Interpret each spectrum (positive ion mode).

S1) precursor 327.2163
105.0706 ... 37.2 "C8H9+"
107.0522 ... 15.3
107.0860 ... 13.3 "C8H11+"
109.0662 ... 12.0 "C7H9O+"
111.0831 ... 11.5
119.0884 ... 25.4
131.0886 ... 17.3
133.1020 ... 19.6 "C10H13+"
147.1176 ... 100.0 "C11H15+"
148.1199 ... 14.4
149.0609 ... 14.9 "C9H9O2+"
153.1270 ... 35.8 "C10H17O+"
157.1061 ... 12.2
175.1096 ... 20.2
177.1278 ... 20.2 "C12H17O+"
191.1413 ... 21.1
193.1225 ... 14.7 "C12H17O2+"
229.1906 ... 12.4
Assignment: Likely formula C18H30O5 ([M+H]+, ion C18H31O5+). Retention time: 322 s.

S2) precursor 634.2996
130.0518 ... 34.5
160.0090 ... 9.5 "CH6NO8+"
170.0597 ... 7.8
177.0335 ... 100.0
178.0153 ... 13.0
179.0368 ... 7.4
181.0627 ... 37.4
185.0918 ... 7.7 "C8H13N2O3+"
195.0467 ... 14.1 "C8H9N3OS+•"
209.1206 ... 12.3 "C9H21O3S+"
231.0398 ... 15.1 "C11H7N2O4+"
256.0952 ... 13.0
275.1969 ... 9.3 "C13H27N2O4+"
288.0613 ... 19.2
293.2129 ... 14.1 "C18H29O3+"
306.0701 ... 26.6 "C17H12N3OS+"
307.0778 ... 7.3
324.0810 ... 7.5
Assignment: Tentative composition C28H48N3O11S+. Retention time: 241 s.

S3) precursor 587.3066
116.0733 ... 8.1
178.0522 ... 3.1
213.1240 ... 100.0 "C10H17N2O3+"
214.1264 ... 9.4
232.0981 ... 5.4 "C13H14NO3+"
234.1112 ... 83.1
235.1177 ... 10.8 "C10H19O6+"
262.1087 ... 21.4 "C14H16NO4+"
263.1099 ... 3.7
558.0225 ... 6.7
Assignment: Likely formula C30H42N4O8 ([M+H]+, ion C30H43N4O8+). Another ion of the same compound would help confirm this. Retention time: 240 s.

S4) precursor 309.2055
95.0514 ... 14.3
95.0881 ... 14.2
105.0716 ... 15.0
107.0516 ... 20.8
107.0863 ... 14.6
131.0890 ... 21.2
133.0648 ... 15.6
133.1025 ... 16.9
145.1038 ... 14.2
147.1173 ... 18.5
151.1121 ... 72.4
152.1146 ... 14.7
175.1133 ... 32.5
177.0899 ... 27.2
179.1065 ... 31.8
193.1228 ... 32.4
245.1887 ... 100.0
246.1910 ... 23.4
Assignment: Ion formula C18H29O4+; adduct and structure open. Retention time: 329 s.

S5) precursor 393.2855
209.1292 ... 5.1 "C11H17N2O2+"
292.2014 ... 9.3 "C16H26N3O2+"
293.1877 ... 7.6 "C16H25N2O3+"
302.1861 ... 14.6
376.2584 ... 100.0 "C21H34N3O3+"
377.2622 ... 19.7
Assignment: Tentatively CC(C)(C)C(=O)Nc1cc(NC(=O)C(C)(C)C)cc(NC(=O)C(C)(C)C)c1 (C21H33N3O3, [M+NH4]+). Class: Benzene and substituted derivatives. Retention time: 312 s.
Possible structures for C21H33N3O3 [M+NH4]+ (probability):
0.67 CC(C)(C)C(=O)Nc1cc(NC(=O)C(C)(C)C)cc(NC(=O)C(C)(C)C)c1
0.05 N-[3,5-bis(2-methylbutanoylamino)phenyl]-2-methylbutanamide, CCC(C)C(=O)Nc1cc(NC(=O)C(C)CC)cc(NC(=O)C(C)CC)c1
0.28 other

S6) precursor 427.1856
145.0518 ... 6.1
202.1063 ... 18.0
266.0792 ... 6.5
268.0967 ... 100.0 "C16H14NO3+"
269.1000 ... 16.2
285.1812 ... 7.1
Assignment: Tentative composition C23H27N2O6+. Retention time: 241 s.

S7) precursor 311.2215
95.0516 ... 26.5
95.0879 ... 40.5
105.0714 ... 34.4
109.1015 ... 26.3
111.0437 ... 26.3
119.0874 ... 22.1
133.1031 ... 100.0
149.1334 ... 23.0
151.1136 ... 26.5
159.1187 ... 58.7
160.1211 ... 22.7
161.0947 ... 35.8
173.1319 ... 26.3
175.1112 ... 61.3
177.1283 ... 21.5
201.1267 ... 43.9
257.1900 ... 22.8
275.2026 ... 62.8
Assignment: Tentative composition C18H31O4+. Another ion of the same compound would help confirm this. Some main peaks are unassigned, so the spectrum may be mixed. Retention time: 310 s.

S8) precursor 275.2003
105.0704 ... 50.7 "C8H9+"
107.0508 ... 44.7
131.0858 ... 40.7 "C10H11+"
133.1012 ... 47.3 "C10H13+"
145.0669 ... 46.2
145.1049 ... 31.6
159.0835 ... 28.8
159.1191 ... 100.0
161.0960 ... 24.8 "C11H13O+"
163.1096 ... 17.6
173.0969 ... 20.3 "C12H13O+"
173.1337 ... 23.4 "C13H17+"
175.1132 ... 59.2 "C12H15O+"
177.1284 ... 24.9 "C12H17O+"
187.1097 ... 19.5
201.1285 ... 82.3 "C14H17O+"
257.1917 ... 29.1 "C18H25O+"
275.1994 ... 62.8 "precursor"
Assignment: Ion formula C18H27O2+; adduct and structure open. Retention time: 309 s.

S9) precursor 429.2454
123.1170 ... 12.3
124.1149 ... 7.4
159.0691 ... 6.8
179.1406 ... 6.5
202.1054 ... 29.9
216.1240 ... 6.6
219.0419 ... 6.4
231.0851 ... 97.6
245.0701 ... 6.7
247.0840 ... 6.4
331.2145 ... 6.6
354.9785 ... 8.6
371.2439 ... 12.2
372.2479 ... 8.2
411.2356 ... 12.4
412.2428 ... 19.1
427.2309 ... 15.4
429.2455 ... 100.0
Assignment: Neutral losses: H2O to 411.2356. Fragments with one fitting formula: 123.1170 C9H15+. Retention time: 285 s.

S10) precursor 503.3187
261.1326 ... 8.8
319.1356 ... 100.0 "C12H24NaO8+"
320.1358 ... 7.9
445.3135 ... 4.9 "C22H46NaO7+"
485.3094 ... 67.3 "C24H46NaO8+"
486.3115 ... 16.1
487.3196 ... 3.2
503.3166 ... 48.8 "precursor"
Assignment: Likely formula C24H48O9 ([M+Na]+, ion C24H48NaO9+). Retention time: 299 s.

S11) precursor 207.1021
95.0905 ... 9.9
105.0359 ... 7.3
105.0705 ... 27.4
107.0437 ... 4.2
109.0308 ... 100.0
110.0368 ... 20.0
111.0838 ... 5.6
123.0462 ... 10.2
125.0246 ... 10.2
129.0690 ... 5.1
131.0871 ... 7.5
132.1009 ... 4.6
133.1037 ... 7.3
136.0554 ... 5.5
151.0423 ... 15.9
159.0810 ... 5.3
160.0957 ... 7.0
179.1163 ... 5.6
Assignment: Ion formula C12H15O3+; adduct and structure open. This scan alone may not settle the call. Some main peaks are unassigned, so the spectrum may be mixed. Retention time: 244 s.

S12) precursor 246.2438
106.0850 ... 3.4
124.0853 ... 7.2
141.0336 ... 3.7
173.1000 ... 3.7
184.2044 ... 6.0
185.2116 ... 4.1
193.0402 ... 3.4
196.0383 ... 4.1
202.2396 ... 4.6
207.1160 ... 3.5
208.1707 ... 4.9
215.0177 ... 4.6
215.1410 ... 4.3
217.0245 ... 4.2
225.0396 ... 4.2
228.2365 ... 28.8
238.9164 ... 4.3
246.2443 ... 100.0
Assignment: Ion formula C14H32NO2+; adduct and structure open. This scan alone may not settle the call. Retention time: 256 s.

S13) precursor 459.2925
217.1044 ... 3.5
275.1103 ... 100.0 "C10H20NaO7+"
276.1123 ... 9.7
441.2819 ... 89.7 "C22H42NaO7+"
442.2851 ... 21.2
443.2910 ... 3.5
459.2935 ... 52.0 "precursor"
Assignment: Likely formula C22H44O8 ([M+Na]+, ion C22H44NaO8+). Retention time: 294 s.

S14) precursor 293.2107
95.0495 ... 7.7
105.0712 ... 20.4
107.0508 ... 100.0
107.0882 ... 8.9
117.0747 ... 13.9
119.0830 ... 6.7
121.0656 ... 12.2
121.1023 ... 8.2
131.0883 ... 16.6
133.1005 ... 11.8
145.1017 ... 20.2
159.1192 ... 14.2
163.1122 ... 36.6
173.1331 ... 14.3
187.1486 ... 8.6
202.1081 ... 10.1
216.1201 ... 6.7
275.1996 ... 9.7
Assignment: Ion formula C18H29O3+; adduct and structure open. This scan alone may not settle the call. Some main peaks are unassigned, so the spectrum may be mixed. Retention time: 307 s.

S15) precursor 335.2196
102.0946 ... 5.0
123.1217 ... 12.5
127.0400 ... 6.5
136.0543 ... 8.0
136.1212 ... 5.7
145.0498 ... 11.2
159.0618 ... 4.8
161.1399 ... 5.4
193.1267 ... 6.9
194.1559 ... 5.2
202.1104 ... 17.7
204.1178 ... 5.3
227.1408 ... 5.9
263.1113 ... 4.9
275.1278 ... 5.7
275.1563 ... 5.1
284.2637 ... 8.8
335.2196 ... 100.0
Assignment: Tentative composition C18H32NaO4+. This scan alone may not settle the call. Retention time: 315 s.

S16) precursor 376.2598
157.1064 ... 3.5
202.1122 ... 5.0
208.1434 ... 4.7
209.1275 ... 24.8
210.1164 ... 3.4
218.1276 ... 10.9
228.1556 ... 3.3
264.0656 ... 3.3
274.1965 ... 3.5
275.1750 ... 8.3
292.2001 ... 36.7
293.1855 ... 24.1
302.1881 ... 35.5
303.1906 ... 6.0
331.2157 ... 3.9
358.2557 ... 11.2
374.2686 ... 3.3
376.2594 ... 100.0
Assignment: Ion formula C21H34N3O3+; adduct and structure open. This scan alone may not settle the call. Retention time: 314 s.

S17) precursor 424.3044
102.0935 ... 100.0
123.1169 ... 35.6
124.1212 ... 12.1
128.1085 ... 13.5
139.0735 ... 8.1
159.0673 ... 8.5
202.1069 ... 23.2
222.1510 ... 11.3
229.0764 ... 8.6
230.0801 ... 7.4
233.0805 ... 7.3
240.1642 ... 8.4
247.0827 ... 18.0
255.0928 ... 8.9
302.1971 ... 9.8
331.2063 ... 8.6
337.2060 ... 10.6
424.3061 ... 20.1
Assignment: Tentative composition C24H42NO5+. Some main peaks are unassigned, so the spectrum may be mixed. Retention time: 280 s.

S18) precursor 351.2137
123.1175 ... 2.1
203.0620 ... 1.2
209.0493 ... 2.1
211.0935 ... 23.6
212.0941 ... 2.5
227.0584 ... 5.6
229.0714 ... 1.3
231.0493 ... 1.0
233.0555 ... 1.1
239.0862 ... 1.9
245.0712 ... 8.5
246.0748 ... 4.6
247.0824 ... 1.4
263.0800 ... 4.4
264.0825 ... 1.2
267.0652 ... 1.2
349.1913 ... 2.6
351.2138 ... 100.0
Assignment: Tentatively the lipid FA 18:2;O3 (C18H32O5, [M+Na]+). Retention time: 312 s.

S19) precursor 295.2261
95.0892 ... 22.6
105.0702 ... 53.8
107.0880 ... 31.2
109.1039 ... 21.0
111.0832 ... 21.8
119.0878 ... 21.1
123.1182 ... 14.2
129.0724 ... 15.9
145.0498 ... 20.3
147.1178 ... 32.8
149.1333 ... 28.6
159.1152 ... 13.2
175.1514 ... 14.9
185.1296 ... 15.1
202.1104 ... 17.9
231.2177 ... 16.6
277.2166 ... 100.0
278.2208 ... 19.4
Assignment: Ion formula C18H31O3+; adduct and structure open. Some main peaks are unassigned, so the spectrum may be mixed. Retention time: 315 s.

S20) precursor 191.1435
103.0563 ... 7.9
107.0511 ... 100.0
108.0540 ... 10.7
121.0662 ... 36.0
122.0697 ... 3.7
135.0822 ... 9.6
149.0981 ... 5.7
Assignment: Tentative composition C13H19O+. This spectrum alone may not be enough to confirm it. Some main peaks are unassigned, so the spectrum may be mixed. Retention time: 311 s.

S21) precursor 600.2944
111.0837 ... 10.6
121.1005 ... 17.9 "C9H13+"
133.1055 ... 12.4 "C7H17S+"
155.1086 ... 15.9
162.0221 ... 36.4 "C5H8NO3S+"
175.0948 ... 26.2
179.0494 ... 100.0
181.0433 ... 7.8 "C8H9N2OS+"
183.1735 ... 22.0
195.1164 ... 8.4
216.1266 ... 9.9
233.0573 ... 13.1 "C11H9N2O4+"
275.2031 ... 21.7
368.2236 ... 25.9
369.2248 ... 7.9
453.2407 ... 14.1
454.2538 ... 8.2
471.2467 ... 13.9
Assignment: Likely formula C28H45N3O9S ([M+H]+, ion C28H46N3O9S+). Class: Carboxylic acids and derivatives. Retention time: 263 s.
Possible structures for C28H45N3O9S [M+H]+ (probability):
0.10 CCC=CCC=CC(CC(=O)CCCCCCCC(=O)O)SCC(NC(=O)CCC(N)C(=O)O)C(=O)NCC(=O)O (in silico)
0.90 other

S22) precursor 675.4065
261.1099 ... 100.0 "C13H18NaO4+"
262.1131 ... 14.2
349.1980 ... 28.8
350.2018 ... 5.7
Assignment: Tentative composition C36H60NaO10+. Retention time: 321 s.

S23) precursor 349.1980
101.0210 ... 3.8
103.0099 ... 4.8
121.0303 ... 15.4
130.0644 ... 3.8
145.0521 ... 4.2
149.0606 ... 29.3 "C9H9O2+"
167.0712 ... 6.5 "C9H11O3+"
202.1084 ... 5.1
208.1250 ... 4.2
255.0903 ... 3.9
259.0459 ... 11.6
260.0499 ... 5.8
261.1102 ... 100.0 "C13H18NaO4+"
262.1154 ... 10.2
277.0547 ... 3.9
287.0865 ... 5.7
297.0991 ... 5.6
315.1025 ... 6.4
Assignment: Likely formula C18H30O5 ([M+Na]+, ion C18H30NaO5+). Another ion of the same compound would help confirm this. Retention time: 322 s.

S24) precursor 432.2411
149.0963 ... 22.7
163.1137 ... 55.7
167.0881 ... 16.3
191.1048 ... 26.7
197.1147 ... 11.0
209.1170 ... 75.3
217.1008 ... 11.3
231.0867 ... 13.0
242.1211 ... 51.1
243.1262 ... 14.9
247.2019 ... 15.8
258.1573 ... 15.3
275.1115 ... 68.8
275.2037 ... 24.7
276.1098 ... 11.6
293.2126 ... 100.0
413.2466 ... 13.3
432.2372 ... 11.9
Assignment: Not annotated. Retention time: 255 s.

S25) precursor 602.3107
111.0827 ... 9.5
144.0129 ... 9.1 "C5H6NO2S+"
155.0905 ... 33.8 "C9H15S+"
157.0863 ... 16.7 "C8H13O3+"
162.0222 ... 68.9 "C5H8NO3S+"
175.0975 ... 33.9 "C8H15O4+"
179.0497 ... 100.0
231.2118 ... 12.6 "C17H27+"
233.0594 ... 40.9
259.2075 ... 11.6 "C18H27O+"
277.2168 ... 72.7 "C18H29O2+"
278.2191 ... 16.2
295.2246 ... 17.4 "C13H31N2O5+"
308.0926 ... 10.5
370.2416 ... 31.3 "C20H36NO3S+"
371.2454 ... 9.6
455.2593 ... 29.0 "C23H39N2O5S+"
473.2705 ... 13.5 "C23H41N2O6S+"
Assignment: Likely formula C28H47N3O9S ([M+H]+, ion C28H48N3O9S+). Class: Carboxylic acids and derivatives. Retention time: 274 s.

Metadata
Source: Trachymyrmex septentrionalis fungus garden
Instrument: maXis
This injection: extract: dichloromethane:methanol 2:1; method: C18 reversed phase, ESI positive, maXis Q-TOF; material: fungus garden
Data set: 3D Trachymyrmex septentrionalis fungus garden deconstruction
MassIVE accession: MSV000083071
